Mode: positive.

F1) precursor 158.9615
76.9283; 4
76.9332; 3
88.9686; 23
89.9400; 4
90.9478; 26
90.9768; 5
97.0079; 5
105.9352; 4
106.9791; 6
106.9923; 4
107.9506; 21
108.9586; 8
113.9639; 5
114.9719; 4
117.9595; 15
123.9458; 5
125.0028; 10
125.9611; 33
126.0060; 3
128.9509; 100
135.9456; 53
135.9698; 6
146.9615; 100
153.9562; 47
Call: Likely inorganic or metal-containing ion. (p = 0.80). Observed at 4.9 min.

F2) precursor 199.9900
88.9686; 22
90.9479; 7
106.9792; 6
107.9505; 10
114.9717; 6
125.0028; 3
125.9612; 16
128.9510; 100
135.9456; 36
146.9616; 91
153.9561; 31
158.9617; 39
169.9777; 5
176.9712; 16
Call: Likely inorganic or metal-containing ion. (p = 0.80). Observed at 6.2 min.

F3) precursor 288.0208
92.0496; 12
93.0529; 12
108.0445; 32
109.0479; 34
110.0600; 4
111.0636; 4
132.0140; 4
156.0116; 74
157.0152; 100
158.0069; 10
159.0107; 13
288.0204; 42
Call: [M+H]+ of C10H10ClN3O3S, probably Cc1onc(NS(=O)(=O)c2ccc(N)cc2)c1Cl. (p = 0.73). Observed at 4.9 min.
Peak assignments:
92.0496: C6H6N+ (*c1ccc(N)cc1)
108.0445: C6H6NO+ loss of C4H5ClN2O2S
156.0116: C6H6NO2S+ (*S(=O)(=O)c1ccc(N)cc1)
159.0107: C6H7O3S+ loss of C4H4ClN3
288.0204: C10H11ClN3O3S+ (precursor)
Chance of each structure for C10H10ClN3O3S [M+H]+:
Cc1onc(NS(=O)(=O)c2ccc(N)cc2)c1Cl, p=73%
none of these, p=27%

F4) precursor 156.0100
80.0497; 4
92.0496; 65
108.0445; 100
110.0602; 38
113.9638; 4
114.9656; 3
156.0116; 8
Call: Not annotated. Observed at 4.2 min.

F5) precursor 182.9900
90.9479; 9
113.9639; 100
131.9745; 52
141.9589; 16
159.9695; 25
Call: Likely inorganic or metal-containing ion. (p = 0.80). Observed at 4.0 min.

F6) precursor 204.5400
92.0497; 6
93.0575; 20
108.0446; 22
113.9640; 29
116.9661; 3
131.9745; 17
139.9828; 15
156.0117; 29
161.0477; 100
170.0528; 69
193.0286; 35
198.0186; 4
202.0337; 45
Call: Not annotated. Observed at 6.2 min.

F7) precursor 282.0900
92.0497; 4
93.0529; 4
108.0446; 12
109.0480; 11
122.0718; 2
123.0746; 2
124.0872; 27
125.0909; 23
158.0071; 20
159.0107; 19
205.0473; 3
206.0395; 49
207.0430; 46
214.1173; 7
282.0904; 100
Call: No annotation. Observed at 4.0 min.

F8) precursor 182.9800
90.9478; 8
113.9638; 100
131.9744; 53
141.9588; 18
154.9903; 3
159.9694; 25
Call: Likely inorganic or metal-containing ion. (p = 0.80). Observed at 4.2 min.

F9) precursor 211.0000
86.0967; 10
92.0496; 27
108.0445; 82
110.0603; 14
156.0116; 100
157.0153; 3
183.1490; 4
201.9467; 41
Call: No confident match or formula. Observed at 4.9 min.

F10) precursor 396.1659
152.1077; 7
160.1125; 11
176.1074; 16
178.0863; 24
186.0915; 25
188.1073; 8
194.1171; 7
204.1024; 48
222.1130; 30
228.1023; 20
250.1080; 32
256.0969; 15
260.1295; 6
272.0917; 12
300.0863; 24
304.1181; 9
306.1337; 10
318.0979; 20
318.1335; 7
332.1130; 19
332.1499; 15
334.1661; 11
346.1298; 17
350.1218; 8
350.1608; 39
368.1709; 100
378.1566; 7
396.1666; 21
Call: C19H26NO8+; most likely C19H25NO8 as [M+H]+. No structure assigned. (p = 0.89). Observed at 5.4 min.
Peak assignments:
152.1077: C9H14NO+
160.1125: C11H14N+
176.1074: C11H14NO+
178.0863: C10H12NO2+
186.0915: C12H12NO+
188.1073: C12H14NO+
194.1171: C11H16NO2+
204.1024: C12H14NO2+ loss of C7H12O6
222.1130: C12H16NO3+ loss of C7H10O5
228.1023: C14H14NO2+ loss of C5H12O6
250.1080: C13H16NO4+ loss of C6H10O4
260.1295: C15H18NO3+ loss of C4H8O5
300.0863: C16H14NO5+ loss of C3H12O3
304.1181: C16H18NO5+ loss of C3H8O3
306.1337: C16H20NO5+ loss of C3H6O3
318.0979: C16H16NO6+ loss of C3H10O2
318.1335: C17H20NO5+ loss of C2H6O3
332.1130: C17H18NO6+ loss of C2H8O2
332.1499: C18H22NO5+ loss of CH2O2 + H2O
334.1661: C18H24NO5+ loss of CH2O3
346.1298: C18H20NO6+ loss of CH6O2
350.1608: C18H24NO6+ loss of CH2O2
368.1709: C18H26NO7+ loss of CO
378.1566: C19H24NO7+ loss of H2O
396.1666: C19H26NO8+ (precursor)

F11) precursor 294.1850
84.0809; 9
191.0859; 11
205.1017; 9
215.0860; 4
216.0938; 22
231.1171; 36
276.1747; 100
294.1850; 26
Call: [M+H]+ of C20H23NO, probably E-10-Hydroxyamitriptyline, CN(C)CCC=C1c2ccccc2CC(O)c2ccccc21. (p = 0.74). Observed at 5.4 min.
Peak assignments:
84.0809: C5H10N+
191.0859: C15H11+ loss of C5H13NO
205.1017: C16H13+ loss of C4H11NO
216.0938: C17H12+•
231.1171: C18H15+ loss of C2H9NO
276.1747: C20H22N+ loss of H2O
294.1850: C20H24NO+ (precursor)
Chance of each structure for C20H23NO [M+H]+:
E-10-Hydroxyamitriptyline, CN(C)CCC=C1c2ccccc2CC(O)c2ccccc21, p=74%
CN(C)CCCC1(O)C=c2ccccc2=Cc2ccccc21, p=4%
CN(C)CCCC1(O)c2ccccc2C=Cc2ccccc21, p=4%
none of these, p=18%

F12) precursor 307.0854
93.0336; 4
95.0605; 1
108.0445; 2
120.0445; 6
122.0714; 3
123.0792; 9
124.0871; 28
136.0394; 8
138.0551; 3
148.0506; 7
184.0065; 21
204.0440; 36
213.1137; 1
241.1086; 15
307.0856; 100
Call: [M+H]+ of C13H14N4O3S, probably Cc1cc(C)nc(NS(=O)(=O)c2ccc(NC=O)cc2)n1. (p = 0.73). Observed at 3.8 min.
Peak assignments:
93.0336: C6H5O+
108.0445: C6H6NO+ loss of C7H9N3O2S
120.0445: C7H6NO+ (*c1ccc(NC=O)cc1)
122.0714: C6H8N3+ (*Nc1nc(C)cc(C)n1)
123.0792: C6H9N3+•
124.0871: C6H10N3+ (*Nc1nc(C)cc(C)n1)
136.0394: C7H6NO2+ loss of C6H9N3OS
138.0551: C7H8NO2+ loss of C6H7N3OS
148.0506: C7H6N3O+ loss of C6H9NO2S
184.0065: C7H6NO3S+ (*S(=O)(=O)c1ccc(NC=O)cc1)
204.0440: C6H10N3O3S+ loss of C7H5N
241.1086: C13H13N4O+ loss of H2O2S
307.0856: C13H15N4O3S+ (precursor)
Chance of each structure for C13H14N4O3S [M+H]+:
Cc1cc(C)nc(NS(=O)(=O)c2ccc(NC=O)cc2)n1, p=73%
none of these, p=27%

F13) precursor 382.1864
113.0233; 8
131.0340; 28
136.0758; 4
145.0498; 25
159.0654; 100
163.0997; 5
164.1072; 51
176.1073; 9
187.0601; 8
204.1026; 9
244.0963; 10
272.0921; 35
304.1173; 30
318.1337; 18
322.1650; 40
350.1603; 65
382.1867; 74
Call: Precursor loses CH4O to 350.1603, C2H4O2 to 322.1650. Candidate ion formulas, none certain: C19H28NO7+, score 0.74. Under C19H28NO7+: fragments: 350.1603 C18H24NO6+, 322.1650 C17H24NO5+, 318.1337 C17H20NO5+, 304.1173 C16H18NO5+, 204.1026 C12H14NO2+, 187.0601 C8H11O5+, 176.1073 C11H14NO+, 164.1072 C10H14NO+, 159.0654 C7H11O4+, 145.0498 C6H9O4+, 131.0340 C5H7O4+, 113.0233 C5H5O3+. Observed at 4.2 min.

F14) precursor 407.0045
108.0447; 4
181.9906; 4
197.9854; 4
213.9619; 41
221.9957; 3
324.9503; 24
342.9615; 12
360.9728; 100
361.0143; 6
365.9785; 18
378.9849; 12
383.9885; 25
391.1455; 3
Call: Likely inorganic or metal-containing ion. (p = 0.80). Observed at 4.2 min.

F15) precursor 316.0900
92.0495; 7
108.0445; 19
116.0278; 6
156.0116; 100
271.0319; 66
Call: Precursor loses C2H7N to 271.0319. Candidate ion formulas, none certain: C13H13F3N3O3+, score 0.23. Observed at 4.2 min.

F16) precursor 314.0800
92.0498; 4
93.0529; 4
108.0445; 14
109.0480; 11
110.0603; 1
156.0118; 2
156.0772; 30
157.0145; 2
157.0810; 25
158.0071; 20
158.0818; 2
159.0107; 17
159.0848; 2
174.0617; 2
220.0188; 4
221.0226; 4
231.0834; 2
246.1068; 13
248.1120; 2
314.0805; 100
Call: No annotation. Observed at 6.2 min.

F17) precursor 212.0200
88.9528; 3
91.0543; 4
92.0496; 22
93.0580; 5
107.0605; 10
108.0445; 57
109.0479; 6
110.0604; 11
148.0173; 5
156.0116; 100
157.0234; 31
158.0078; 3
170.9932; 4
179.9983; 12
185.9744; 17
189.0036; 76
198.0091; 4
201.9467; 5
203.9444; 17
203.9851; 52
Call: Probably not a sample metabolite as such: iron adduct ion, FeC8H14NS+. (p = 0.65). Observed at 4.9 min.

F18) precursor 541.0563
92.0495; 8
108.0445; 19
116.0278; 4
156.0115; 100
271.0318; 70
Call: Possibly a dimer of the ion at 271.0318. Observed at 4.2 min.

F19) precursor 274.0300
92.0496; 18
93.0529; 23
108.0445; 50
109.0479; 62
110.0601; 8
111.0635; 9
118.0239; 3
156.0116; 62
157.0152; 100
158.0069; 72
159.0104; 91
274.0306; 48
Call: Not annotated. Observed at 4.2 min.

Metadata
Acquired on: Q-Exactive
Run type: pooled QC
Data set: Pseudonitzschia Metabolomes
